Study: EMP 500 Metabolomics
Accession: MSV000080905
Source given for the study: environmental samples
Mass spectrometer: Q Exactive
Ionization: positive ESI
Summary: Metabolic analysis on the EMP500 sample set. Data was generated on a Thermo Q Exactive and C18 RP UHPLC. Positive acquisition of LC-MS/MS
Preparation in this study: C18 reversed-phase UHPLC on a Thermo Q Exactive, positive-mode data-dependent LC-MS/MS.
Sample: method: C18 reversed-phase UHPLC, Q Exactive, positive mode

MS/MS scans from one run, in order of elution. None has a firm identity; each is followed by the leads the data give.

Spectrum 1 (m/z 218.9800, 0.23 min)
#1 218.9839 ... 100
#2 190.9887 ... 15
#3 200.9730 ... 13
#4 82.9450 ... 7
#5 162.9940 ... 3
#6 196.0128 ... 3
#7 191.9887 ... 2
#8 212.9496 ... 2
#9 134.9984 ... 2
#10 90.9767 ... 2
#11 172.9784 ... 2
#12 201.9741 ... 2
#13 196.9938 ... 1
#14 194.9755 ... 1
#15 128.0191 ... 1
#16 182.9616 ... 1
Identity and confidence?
Likely inorganic or metal-containing ion. This scan alone may not settle the call. Estimated probability 0.78.

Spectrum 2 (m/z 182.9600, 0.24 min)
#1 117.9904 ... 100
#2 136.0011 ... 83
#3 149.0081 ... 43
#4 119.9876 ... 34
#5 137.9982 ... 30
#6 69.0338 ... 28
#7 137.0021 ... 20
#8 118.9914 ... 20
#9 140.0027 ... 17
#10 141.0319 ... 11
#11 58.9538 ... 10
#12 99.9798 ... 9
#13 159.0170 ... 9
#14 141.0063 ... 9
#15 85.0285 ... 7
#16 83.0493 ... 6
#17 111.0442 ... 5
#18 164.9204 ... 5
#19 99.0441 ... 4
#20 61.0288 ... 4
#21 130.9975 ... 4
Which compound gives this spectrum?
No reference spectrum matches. No formula scored well.

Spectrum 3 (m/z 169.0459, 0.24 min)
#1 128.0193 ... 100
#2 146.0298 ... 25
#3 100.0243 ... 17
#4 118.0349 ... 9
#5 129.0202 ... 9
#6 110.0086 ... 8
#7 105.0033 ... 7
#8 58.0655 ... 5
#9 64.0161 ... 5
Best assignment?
Likely magnesium adduct ion: MgC5H9N2O3+. Estimated probability 0.93.
